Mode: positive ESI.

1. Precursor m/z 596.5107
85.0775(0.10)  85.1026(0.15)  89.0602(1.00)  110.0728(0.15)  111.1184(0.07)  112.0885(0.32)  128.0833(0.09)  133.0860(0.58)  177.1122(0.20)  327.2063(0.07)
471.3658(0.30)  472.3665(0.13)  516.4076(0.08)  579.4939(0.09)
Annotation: Ion C32H70NO8+, likely [M+NH4]+ of C32H66O8; structure open. This scan alone may not settle the call. (p = 0.73). Elutes at 6.3 min.
Ranked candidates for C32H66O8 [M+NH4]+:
- CCCCCCCCCCCCCCOCC(C)OCC(C)OCC(C)OCC(C)OCCOCCOCCO (0.20)
- CCCCCCCCCCCCCOCC(C)OCC(C)OCC(C)OCC(C)OCC(C)OCCOCCO (0.06)
- CCCCCCCCCCCCCCCOCC(C)OCC(C)OCC(C)OCCOCCOCCOCCO (0.04)
- something else (0.70)

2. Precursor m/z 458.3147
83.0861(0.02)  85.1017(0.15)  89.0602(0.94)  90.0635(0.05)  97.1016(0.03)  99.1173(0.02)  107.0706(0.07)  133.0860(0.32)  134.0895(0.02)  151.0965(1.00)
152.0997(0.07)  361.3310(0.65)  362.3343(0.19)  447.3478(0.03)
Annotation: [M+NH4]+ of C21H44O7S; probably 2-[2-(2-pentadecoxyethoxy)ethoxy]ethyl hydrogen sulfate, CCCCCCCCCCCCCCCOCCOCCOCCOS(=O)(=O)O or a near isomer. (p = 0.71). Elutes at 6.3 min.
Ranked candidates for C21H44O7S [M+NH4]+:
- 2-[2-(2-pentadecoxyethoxy)ethoxy]ethyl hydrogen sulfate, CCCCCCCCCCCCCCCOCCOCCOCCOS(=O)(=O)O (0.71)
- something else (0.29)
Assigned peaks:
- 85.1017: C6H13+
- 89.0602: C4H9O2+
- 107.0706: C4H11O3+
- 133.0860: C6H13O3+
- 151.0965: C6H15O4+
- 361.3310: C21H45O4+ (H3NO3S lost)

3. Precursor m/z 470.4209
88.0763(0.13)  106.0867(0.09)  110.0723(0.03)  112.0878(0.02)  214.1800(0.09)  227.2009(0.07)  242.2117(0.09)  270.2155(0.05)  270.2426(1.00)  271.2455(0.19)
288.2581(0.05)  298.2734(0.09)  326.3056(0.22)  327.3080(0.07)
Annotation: [M+H]+ of C28H55NO4; a weak lead is 2-[dodecanoyl(2-hydroxyethyl)amino]ethyl dodecanoate, CCCCCCCCCCCC(=O)OCCN(CCO)C(=O)CCCCCCCCCCC or something close to it. (p = 0.64). Elutes at 6.3 min.
Ranked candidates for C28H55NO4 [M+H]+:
- 2-[dodecanoyl(2-hydroxyethyl)amino]ethyl dodecanoate, CCCCCCCCCCCC(=O)OCCN(CCO)C(=O)CCCCCCCCCCC (0.64)
- something else (0.36)
Assigned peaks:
- 88.0763: C4H10NO+
- 106.0867: C4H12NO2+
- 214.1800: C12H24NO2+
- 227.2009: C14H27O2+
- 242.2117: C14H28NO2+
- 270.2426: C16H32NO2+
- 298.2734: C18H36NO2+ (C10H20O2 lost)
- 326.3056: C20H40NO2+ (C8H16O2 lost)

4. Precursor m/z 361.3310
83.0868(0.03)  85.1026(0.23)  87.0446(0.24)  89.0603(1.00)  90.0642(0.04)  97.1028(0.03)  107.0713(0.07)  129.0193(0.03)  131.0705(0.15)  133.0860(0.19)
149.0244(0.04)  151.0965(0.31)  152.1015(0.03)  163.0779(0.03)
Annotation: [M+H]+ of C21H44O4; a weak lead is 2-[2-(2-pentadecoxyethoxy)ethoxy]ethanol, CCCCCCCCCCCCCCCOCCOCCOCCO or something close to it. Class: Organooxygen compounds. (p = 0.54). Elutes at 6.3 min.
Ranked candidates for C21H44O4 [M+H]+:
- 2-[2-(2-pentadecoxyethoxy)ethoxy]ethanol, CCCCCCCCCCCCCCCOCCOCCOCCO (0.54)
- something else (0.46)
Assigned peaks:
- 87.0446: C4H7O2+
- 107.0713: C4H11O3+
- 131.0705: C6H11O3+
- 151.0965: C6H15O4+

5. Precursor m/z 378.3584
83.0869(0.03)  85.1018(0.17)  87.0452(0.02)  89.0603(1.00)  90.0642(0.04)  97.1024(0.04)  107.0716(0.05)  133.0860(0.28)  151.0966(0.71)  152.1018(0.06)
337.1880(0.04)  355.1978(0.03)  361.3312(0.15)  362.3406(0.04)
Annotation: [M+NH4]+ of C21H44O4; a weak lead is 2-[2-(2-pentadecoxyethoxy)ethoxy]ethanol, CCCCCCCCCCCCCCCOCCOCCOCCO or something close to it. Class: Organooxygen compounds. (p = 0.66). Elutes at 6.3 min.
Ranked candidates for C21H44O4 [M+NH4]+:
- 2-[2-(2-pentadecoxyethoxy)ethoxy]ethanol, CCCCCCCCCCCCCCCOCCOCCOCCO (0.66)
- something else (0.34)
Assigned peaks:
- 85.1018: C6H13+
- 151.0966: C6H15O4+
- 361.3312: C21H45O4+ (NH3 lost)

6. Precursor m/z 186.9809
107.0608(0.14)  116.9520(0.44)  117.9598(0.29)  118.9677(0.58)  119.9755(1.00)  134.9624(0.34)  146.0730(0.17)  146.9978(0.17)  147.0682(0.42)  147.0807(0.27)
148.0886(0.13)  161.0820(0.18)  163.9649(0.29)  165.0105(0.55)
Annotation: Reads as inorganic or metal-containing ion. This scan alone may not settle the call. (p = 0.78). Elutes at 6.3 min.

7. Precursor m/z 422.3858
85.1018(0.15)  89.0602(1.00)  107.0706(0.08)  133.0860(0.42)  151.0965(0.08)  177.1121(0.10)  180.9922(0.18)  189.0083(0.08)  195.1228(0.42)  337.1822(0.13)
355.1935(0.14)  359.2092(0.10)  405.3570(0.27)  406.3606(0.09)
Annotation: [M+NH4]+ of C23H48O5; a weak lead is 2-[2-[2-(2-pentadecoxyethoxy)ethoxy]ethoxy]ethanol, CCCCCCCCCCCCCCCOCCOCCOCCOCCO or something close to it. (p = 0.51). Elutes at 6.3 min.
Ranked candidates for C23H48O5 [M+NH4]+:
- 2-[2-[2-(2-pentadecoxyethoxy)ethoxy]ethoxy]ethanol, CCCCCCCCCCCCCCCOCCOCCOCCOCCO (0.51)
- something else (0.49)
Assigned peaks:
- 85.1018: C6H13+
- 107.0706: C4H11O3+
- 151.0965: C6H15O4+
- 195.1228: C8H19O5+
- 405.3570: C23H49O5+ (NH3 lost)

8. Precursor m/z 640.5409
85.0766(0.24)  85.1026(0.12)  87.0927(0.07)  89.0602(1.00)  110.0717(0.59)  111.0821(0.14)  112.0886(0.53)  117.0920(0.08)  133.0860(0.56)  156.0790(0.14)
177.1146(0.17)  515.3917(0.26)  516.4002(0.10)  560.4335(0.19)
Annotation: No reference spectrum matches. No formula scored well. By mass alone: 133.0860 C6H13O3+, 110.0717 C5H8N3+, 89.0602 C4H9O2+, 85.0766 C4H9N2+. Often a marker: 133.0860 (polyethylene glycol unit), 110.0717 (histidine immonium), 89.0602 (polyethylene glycol unit); isomers are possible. Elutes at 6.3 min.

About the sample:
Listed for the study as a whole: Homo sapiens, environmental samples
MS platform: Orbitrap (Q-Exactive)
Preparation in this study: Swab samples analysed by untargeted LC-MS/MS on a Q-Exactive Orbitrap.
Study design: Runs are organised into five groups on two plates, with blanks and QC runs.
Material: swab
